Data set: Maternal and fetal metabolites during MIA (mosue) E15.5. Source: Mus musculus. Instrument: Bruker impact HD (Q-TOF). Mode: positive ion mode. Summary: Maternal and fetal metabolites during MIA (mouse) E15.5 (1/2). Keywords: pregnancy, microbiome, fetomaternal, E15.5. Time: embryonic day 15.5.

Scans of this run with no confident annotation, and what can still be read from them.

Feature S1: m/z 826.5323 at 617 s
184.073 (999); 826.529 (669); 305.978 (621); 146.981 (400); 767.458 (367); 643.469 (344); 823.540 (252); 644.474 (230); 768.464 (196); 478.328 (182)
Mass differences fit C3H9N to 767.458.

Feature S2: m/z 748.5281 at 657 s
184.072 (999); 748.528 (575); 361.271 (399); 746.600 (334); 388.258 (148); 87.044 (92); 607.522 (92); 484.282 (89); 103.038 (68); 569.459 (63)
Tentative composition C43H75NO7P+. Class: Glycerophospholipids. (p = 0.75).
Peak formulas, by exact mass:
  748.528: C43H75NO7P+ (precursor)
  484.282: C25H43NO6P+
  388.258: C24H36O4+•
  361.271: C23H37O3+
  184.072: C5H15NO4P+
  103.038: C4H7O3+
  87.044: C4H7O2+

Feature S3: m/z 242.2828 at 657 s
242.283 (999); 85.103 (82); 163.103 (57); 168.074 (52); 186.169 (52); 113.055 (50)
Tentative composition C16H36N+. A better scan would help confirm this.

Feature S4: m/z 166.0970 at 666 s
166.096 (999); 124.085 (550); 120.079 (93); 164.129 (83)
Tentative composition C8H12N3O+. A better scan would help confirm this.

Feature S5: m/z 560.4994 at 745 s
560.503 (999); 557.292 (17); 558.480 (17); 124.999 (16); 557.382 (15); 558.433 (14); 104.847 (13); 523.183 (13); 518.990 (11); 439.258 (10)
The ion is C34H67NNaO3+. This ion alone may not settle the call.

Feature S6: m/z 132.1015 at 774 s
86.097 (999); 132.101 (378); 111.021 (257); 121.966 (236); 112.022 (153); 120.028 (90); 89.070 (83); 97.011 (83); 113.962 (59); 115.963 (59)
C6H14NO2+; most likely C6H13NO2 as [M+H]+. No structure assigned. Class: Carboxylic acids and derivatives. A better scan would help confirm this. (p = 0.92).
Structure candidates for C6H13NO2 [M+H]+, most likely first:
  Leucine, CC(C)CC(N)C(=O)O (0.42)
  Isoleucine, CCC(C)C(N)C(=O)O (0.08)
  not listed (0.50)
Peak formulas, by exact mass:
  132.101: C6H14NO2+ (precursor)
  86.097: C5H12N+ loss of CH2O2

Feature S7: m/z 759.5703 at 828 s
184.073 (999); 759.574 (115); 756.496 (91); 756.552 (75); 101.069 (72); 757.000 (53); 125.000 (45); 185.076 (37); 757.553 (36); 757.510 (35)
Likely the lipid PC 34:2 (C42H80NO8P, [M+H]+). The selected precursor is its M+1 isotope peak. (p = 0.76)

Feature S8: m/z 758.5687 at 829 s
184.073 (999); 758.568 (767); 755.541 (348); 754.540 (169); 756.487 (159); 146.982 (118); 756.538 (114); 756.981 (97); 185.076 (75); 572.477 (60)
C42H81NO8P+; most likely C42H80NO8P as [M+H]+. No structure assigned. Class: Glycerophospholipids. (p = 0.92).
Peak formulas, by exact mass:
  758.568: C42H81NO8P+ (precursor)
  572.477: C33H67NO4P+
  184.073: C5H15NO4P+
